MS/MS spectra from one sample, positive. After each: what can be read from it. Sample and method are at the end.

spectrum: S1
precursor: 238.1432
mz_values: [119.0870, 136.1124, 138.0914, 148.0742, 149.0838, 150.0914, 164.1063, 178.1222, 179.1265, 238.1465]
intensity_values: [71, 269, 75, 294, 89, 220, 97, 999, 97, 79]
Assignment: Ion C13H20NO3+, likely [M+H]+ of C13H19NO3; structure open. A better scan would help confirm this. (p = 0.82). Eluted at 5.4 min.
Peaks:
- 136.1124 C9H14N+
- 138.0914 C8H12NO+
- 150.0914 C9H12NO+
- 164.1063 C10H14NO+
- 178.1222 C11H16NO+

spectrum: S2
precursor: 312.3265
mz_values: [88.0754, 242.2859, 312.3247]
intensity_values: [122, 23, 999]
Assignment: Ion C20H42NO+, likely [M+H]+ of C20H41NO; structure open. (p = 0.99). Eluted at 9.4 min.
Candidates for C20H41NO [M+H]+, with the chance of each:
- N-hexadecylbutanamide, CCCCCCCCCCCCCCCCNC(=O)CCC 14%
- N-hexadecyl-2-methylpropanamide, CCCCCCCCCCCCCCCCNC(=O)C(C)C 5%
- not listed 81%
Peaks:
- 88.0754 C4H10NO+
- 312.3247 C20H42NO+ (precursor)

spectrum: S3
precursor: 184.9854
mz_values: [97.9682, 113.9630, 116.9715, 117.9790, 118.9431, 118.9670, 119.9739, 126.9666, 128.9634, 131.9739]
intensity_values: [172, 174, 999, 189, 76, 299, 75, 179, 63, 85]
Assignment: Reads as inorganic or metal-containing ion. (p = 0.80). Eluted at 13.3 min.

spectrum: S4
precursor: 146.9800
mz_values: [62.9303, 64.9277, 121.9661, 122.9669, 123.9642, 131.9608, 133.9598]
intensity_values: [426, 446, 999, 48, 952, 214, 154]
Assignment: Reads as inorganic or metal-containing ion. (p = 0.80). Eluted at 13.1 min.

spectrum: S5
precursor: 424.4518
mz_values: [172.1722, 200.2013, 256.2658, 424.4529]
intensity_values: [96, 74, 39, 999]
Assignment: Best ion formula, uncertain: C28H58NO+. A better scan would help confirm this. Eluted at 11.4 min.

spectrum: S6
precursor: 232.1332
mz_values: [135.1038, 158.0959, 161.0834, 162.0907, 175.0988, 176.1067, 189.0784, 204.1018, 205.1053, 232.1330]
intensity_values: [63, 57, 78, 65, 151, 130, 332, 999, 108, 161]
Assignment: Ion C14H18NO2+, likely [M+H]+ of C14H17NO2; structure open. (p = 0.71). Eluted at 5.2 min.
Candidates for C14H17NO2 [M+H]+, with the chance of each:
- 6-ethoxy-2,2,4-trimethylquinolin-8-one, CCOC1=CC(=O)C2=NC(C)(C)C=C(C)C2=C1 14%
- not listed 86%
Peaks:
- 158.0959 C11H12N+
- 162.0907 C10H12NO+
- 175.0988 C11H13NO+•
- 176.1067 C11H14NO+
- 189.0784 C11H11NO2+•
- 204.1018 C12H14NO2+
- 232.1330 C14H18NO2+ (precursor)

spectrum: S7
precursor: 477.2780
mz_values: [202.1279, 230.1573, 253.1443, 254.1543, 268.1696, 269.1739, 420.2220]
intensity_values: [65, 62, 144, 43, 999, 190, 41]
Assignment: Candidate ion formulas, none certain: C26H41N2O4S+ (score 0.30, explains 91%). Eluted at 7.7 min.

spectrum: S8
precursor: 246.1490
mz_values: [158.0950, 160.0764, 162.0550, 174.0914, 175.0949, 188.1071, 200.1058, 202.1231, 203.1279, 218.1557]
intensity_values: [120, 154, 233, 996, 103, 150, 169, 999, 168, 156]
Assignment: Ion C15H20NO2+, likely [M+H]+ of C15H19NO2; structure open. (p = 0.81). Eluted at 6.1 min.
Peaks:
- 160.0764 C10H10NO+
- 162.0550 C9H8NO2+
- 174.0914 C11H12NO+
- 188.1071 C12H14NO+
- 200.1058 C13H14NO+
- 202.1231 C13H16NO+

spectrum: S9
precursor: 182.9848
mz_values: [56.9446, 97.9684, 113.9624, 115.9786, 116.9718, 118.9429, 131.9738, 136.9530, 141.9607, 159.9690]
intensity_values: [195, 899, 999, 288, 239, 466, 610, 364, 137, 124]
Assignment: Reads as inorganic or metal-containing ion. (p = 0.80). Eluted at 13.7 min.

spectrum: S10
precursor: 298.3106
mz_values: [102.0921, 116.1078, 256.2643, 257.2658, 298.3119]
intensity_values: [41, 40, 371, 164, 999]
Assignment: Ion C19H40NO+, likely [M+H]+ of C19H39NO; structure open. Class: Fatty Acyls. (p = 0.99). Eluted at 9.3 min.
Candidates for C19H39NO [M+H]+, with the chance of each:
- Hexadecanoic acid propylamide, CCCCCCCCCCCCCCCC(=O)NCCC 15%
- Palmitoylisopropylamide, CCCCCCCCCCCCCCCC(=O)NC(C)C 9%
- not listed 76%
Peaks:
- 102.0921 C5H12NO+
- 116.1078 C6H14NO+
- 256.2643 C16H34NO+
- 298.3119 C19H40NO+ (precursor)

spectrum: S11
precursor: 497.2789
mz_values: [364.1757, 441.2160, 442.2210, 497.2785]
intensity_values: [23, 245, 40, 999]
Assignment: Best ion formula, uncertain: C32H37N2O3+. A better scan would help confirm this. (p = 0.84). Eluted at 8.2 min.
Peaks:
- 441.2160 C28H29N2O3+
- 497.2785 C32H37N2O3+ (precursor)

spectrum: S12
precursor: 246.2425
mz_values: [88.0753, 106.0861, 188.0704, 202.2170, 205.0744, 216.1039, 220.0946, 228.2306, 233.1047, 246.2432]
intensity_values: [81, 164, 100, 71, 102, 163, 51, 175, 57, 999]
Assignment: Ion formula C14H32NO2+; adduct and structure open. Eluted at 5.1 min.

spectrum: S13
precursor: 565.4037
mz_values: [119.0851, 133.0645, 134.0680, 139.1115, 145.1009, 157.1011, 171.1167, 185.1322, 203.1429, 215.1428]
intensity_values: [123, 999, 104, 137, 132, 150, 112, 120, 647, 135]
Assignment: [M+H]+ of C40H52O2, probably Canthaxanthin (Euglenanone), CC(C=CC=C(C)C=CC1=C(C)C(=O)CCC1(C)C)=CC=CC=C(C)C=CC=C(C)C=CC1=C(C)C(=O)CCC1(C)C. (p = 0.72). Eluted at 10.4 min.
Candidates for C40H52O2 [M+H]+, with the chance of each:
- Canthaxanthin (Euglenanone), CC(C=CC=C(C)C=CC1=C(C)C(=O)CCC1(C)C)=CC=CC=C(C)C=CC=C(C)C=CC1=C(C)C(=O)CCC1(C)C 72%
- CC(C=CC=C(C)C=CC1=CC(=O)C(C)CC1(C)C)=CC=CC=C(C)C=CC=C(C)C=CC1=C(C)C(=O)CCC1(C)C 5%
- CC(C=CC=C(C)C=CC1=C(C)C(=O)CCC1(C)C)=CC=CC=C(C)C=CC=C(C)C=CC1C=C(C)C(=O)CC1(C)C 3%
- not listed 20%
Peaks:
- 119.0851 C9H11+
- 133.0645 C9H9O+
- 139.1115 C9H15O+ from *C1=C(C)C(=O)CCC1(C)C
- 145.1009 C11H13+
- 157.1011 C12H13+
- 171.1167 C13H15+
- 185.1322 C14H17+
- 203.1429 C14H19O+ from *C=C(C)C=CC1=C(C)C(=O)CCC1(C)C
- 215.1428 C15H19O+

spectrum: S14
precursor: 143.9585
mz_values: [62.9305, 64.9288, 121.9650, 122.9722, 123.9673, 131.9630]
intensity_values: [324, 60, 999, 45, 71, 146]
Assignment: Reads as inorganic or metal-containing ion. (p = 0.80). Eluted at 12.4 min.

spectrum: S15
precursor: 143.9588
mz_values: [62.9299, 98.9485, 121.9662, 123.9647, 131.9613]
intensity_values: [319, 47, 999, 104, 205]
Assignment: Reads as inorganic or metal-containing ion. (p = 0.80). Eluted at 11.7 min.

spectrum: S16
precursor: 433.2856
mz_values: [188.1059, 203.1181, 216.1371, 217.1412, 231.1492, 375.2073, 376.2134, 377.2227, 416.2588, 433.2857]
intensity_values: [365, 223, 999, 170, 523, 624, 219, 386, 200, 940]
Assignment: [M+H]+ of C28H36N2O2, probably CCOc1ccc2c(c1)C(C)=CC(C)(C)N2c1cc(OCC)cc2c1NC(C)(C)C=C2C. (p = 0.72). Eluted at 9.3 min.
Candidates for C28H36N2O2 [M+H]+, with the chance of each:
- CCOc1ccc2c(c1)C(C)=CC(C)(C)N2c1cc(OCC)cc2c1NC(C)(C)C=C2C 72%
- not listed 28%
Peaks:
- 188.1059 C12H14NO+
- 203.1181 C12H15N2O+
- 216.1371 C14H18NO+
- 231.1492 C14H19N2O+
- 375.2073 C24H27N2O2+
- 377.2227 C24H29N2O2+
- 416.2588 C28H34NO2+
- 433.2857 C28H37N2O2+ (precursor)

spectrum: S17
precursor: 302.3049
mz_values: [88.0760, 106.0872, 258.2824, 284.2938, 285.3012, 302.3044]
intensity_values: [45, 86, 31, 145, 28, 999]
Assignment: Ion formula C18H40NO2+; adduct and structure open. (p = 1.00). Eluted at 6.4 min.
Candidates, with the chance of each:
- stearic acid, CCCCCCCCCCCCCCCCCC(=O)O as [M+NH4]+ 30%
- 2,2'-(Tetradecylimino)diethanol, CCCCCCCCCCCCCCN(CCO)CCO as [M+H]+ 6%
- not listed 64%
Peaks:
- 88.0760 C4H10NO+
- 284.2938 C18H38NO+
- 302.3044 C18H40NO2+ (precursor)

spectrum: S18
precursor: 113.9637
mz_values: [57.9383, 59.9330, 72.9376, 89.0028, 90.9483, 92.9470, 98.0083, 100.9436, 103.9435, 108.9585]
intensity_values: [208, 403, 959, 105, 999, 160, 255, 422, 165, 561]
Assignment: Reads as inorganic or metal-containing ion. (p = 0.80). Eluted at 13.3 min.

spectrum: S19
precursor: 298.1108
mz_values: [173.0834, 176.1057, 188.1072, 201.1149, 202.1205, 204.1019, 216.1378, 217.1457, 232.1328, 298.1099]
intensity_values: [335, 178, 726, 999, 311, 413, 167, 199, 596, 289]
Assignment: Best ion formula, uncertain: C14H20NO4S+. (p = 0.69). Eluted at 4.6 min.
Peaks:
- 173.0834 C11H11NO+•
- 188.1072 C12H14NO+
- 201.1149 C13H15NO+•
- 204.1019 C12H14NO2+
- 216.1378 C14H18NO+
- 217.1457 C14H19NO+•
- 232.1328 C14H18NO2+
- 298.1099 C14H20NO4S+ (precursor)

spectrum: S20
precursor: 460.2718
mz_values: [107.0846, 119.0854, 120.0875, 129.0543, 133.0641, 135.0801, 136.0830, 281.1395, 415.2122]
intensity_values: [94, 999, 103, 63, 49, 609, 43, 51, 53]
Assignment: Fragments with one fitting formula: 119.0854 C9H11+, 107.0846 C8H11+. Eluted at 6.3 min.

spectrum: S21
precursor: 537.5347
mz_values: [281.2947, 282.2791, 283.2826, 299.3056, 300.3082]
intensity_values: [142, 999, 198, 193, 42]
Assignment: Tentatively N-[2-(hexadecanoylamino)ethyl]hexadecanamide, CCCCCCCCCCCCCCCC(=O)NCCNC(=O)CCCCCCCCCCCCCCC or a related isomer (C34H68N2O2, [M+H]+). Class: Fatty Acyls. (p = 0.68). Eluted at 11.9 min.
Candidates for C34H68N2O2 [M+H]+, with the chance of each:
- N-[2-(hexadecanoylamino)ethyl]hexadecanamide, CCCCCCCCCCCCCCCC(=O)NCCNC(=O)CCCCCCCCCCCCCCC 68%
- not listed 32%
Peaks:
- 281.2947 C18H37N2+
- 282.2791 C18H36NO+
- 299.3056 C18H39N2O+

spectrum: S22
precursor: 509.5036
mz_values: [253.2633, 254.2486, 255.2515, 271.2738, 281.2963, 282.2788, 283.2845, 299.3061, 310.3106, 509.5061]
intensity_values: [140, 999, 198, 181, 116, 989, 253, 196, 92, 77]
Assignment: Tentatively N-[2-(tetradecanoylamino)ethyl]hexadecanamide, CCCCCCCCCCCCCCCC(=O)NCCNC(=O)CCCCCCCCCCCCC or a related isomer (C32H64N2O2, [M+H]+). Class: Fatty Acyls. (p = 0.50). Eluted at 11.2 min.
Candidates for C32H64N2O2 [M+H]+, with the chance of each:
- N-[2-(tetradecanoylamino)ethyl]hexadecanamide, CCCCCCCCCCCCCCCC(=O)NCCNC(=O)CCCCCCCCCCCCC 50%
- not listed 50%
Peaks:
- 253.2633 C16H33N2+
- 254.2486 C16H32NO+
- 271.2738 C16H35N2O+
- 281.2963 C18H37N2+
- 282.2788 C18H36NO+
- 299.3061 C18H39N2O+
- 310.3106 C20H40NO+
- 509.5061 C32H65N2O2+ (precursor)

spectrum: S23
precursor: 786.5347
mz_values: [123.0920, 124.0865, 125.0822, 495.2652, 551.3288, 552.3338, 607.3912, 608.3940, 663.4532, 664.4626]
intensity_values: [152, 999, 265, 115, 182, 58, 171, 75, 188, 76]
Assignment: Fragments with one fitting formula: 124.0865 C6H10N3+, 123.0920 C7H11N2+. Eluted at 11.8 min.

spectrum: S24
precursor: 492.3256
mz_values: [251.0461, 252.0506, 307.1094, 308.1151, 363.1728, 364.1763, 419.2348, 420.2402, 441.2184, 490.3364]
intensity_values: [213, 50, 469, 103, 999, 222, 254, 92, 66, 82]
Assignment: [M+NH4]+ of C28H43O4P; best candidate, uncertain: bis(2,4-ditert-butylphenyl) hydrogen phosphate, CC(C)(C)c1ccc(OP(=O)(O)Oc2ccc(C(C)(C)C)cc2C(C)(C)C)c(C(C)(C)C)c1. Class: Organic phosphoric acids and derivatives. (p = 0.63). Eluted at 8.3 min.
Candidates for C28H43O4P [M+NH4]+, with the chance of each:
- bis(2,4-ditert-butylphenyl) hydrogen phosphate, CC(C)(C)c1ccc(OP(=O)(O)Oc2ccc(C(C)(C)C)cc2C(C)(C)C)c(C(C)(C)C)c1 63%
- bis(2,6-ditert-butylphenyl) hydrogen phosphate, CC(C)(C)c1cccc(C(C)(C)C)c1OP(=O)(O)Oc1c(C(C)(C)C)cccc1C(C)(C)C 4%
- bis(3,5-ditert-butylphenyl) hydrogen phosphate, CC(C)(C)c1cc(OP(=O)(O)Oc2cc(C(C)(C)C)cc(C(C)(C)C)c2)cc(C(C)(C)C)c1 3%
- not listed 30%
Peaks:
- 251.0461 C12H12O4P+
- 307.1094 C16H20O4P+
- 363.1728 C20H28O4P+
- 419.2348 C24H36O4P+

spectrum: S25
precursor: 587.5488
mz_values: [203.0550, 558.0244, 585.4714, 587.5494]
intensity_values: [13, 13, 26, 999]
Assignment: Ion formula C36H72N2NaO2+; adduct and structure open. This ion alone may not settle the call. Eluted at 13.1 min.

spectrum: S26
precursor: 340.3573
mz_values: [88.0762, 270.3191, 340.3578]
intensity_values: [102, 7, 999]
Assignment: Ion formula C22H46NO+; adduct and structure open. (p = 0.99). Eluted at 10.0 min.
Peaks:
- 88.0762 C4H10NO+
- 340.3578 C22H46NO+ (precursor)

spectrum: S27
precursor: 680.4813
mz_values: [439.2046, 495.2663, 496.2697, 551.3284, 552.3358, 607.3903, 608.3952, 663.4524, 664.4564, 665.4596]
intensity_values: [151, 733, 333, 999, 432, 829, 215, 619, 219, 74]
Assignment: [M+NH4]+ of C42H63O4P, probably Tris(2,4-di-tert-butylphenyl)phosphate, CC(C)(C)c1ccc(OP(=O)(Oc2ccc(C(C)(C)C)cc2C(C)(C)C)Oc2ccc(C(C)(C)C)cc2C(C)(C)C)c(C(C)(C)C)c1. Class: Organic phosphoric acids and derivatives. (p = 0.80). Eluted at 11.8 min.
Candidates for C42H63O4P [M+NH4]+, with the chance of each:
- Tris(2,4-di-tert-butylphenyl)phosphate, CC(C)(C)c1ccc(OP(=O)(Oc2ccc(C(C)(C)C)cc2C(C)(C)C)Oc2ccc(C(C)(C)C)cc2C(C)(C)C)c(C(C)(C)C)c1 80%
- not listed 20%
Peaks:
- 439.2046 C26H32O4P+
- 495.2663 C30H40O4P+
- 551.3284 C34H48O4P+
- 552.3358 C34H49O4P+•
- 607.3903 C38H56O4P+
- 663.4524 C42H64O4P+

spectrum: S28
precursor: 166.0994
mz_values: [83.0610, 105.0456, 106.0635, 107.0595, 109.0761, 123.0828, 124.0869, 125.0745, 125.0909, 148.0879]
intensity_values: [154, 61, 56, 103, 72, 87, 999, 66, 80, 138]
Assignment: Precursor loses H2O to 148.0879. Fragments with one fitting formula: 109.0761 C6H9N2+, 83.0610 C4H7N2+. Eluted at 13.1 min.

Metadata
Source given for the study: food metagenome
Acquired on: maXis
Run details: method: C18 reverse phase UHPLC, ESI positive, Bruker maXis impact HD; setting: liquid; extract: ethanol-water (9:1); food category: reference material_animalfeedorsupplement
Data set: GFOP - Food - Beverage - Data set 1
Tags: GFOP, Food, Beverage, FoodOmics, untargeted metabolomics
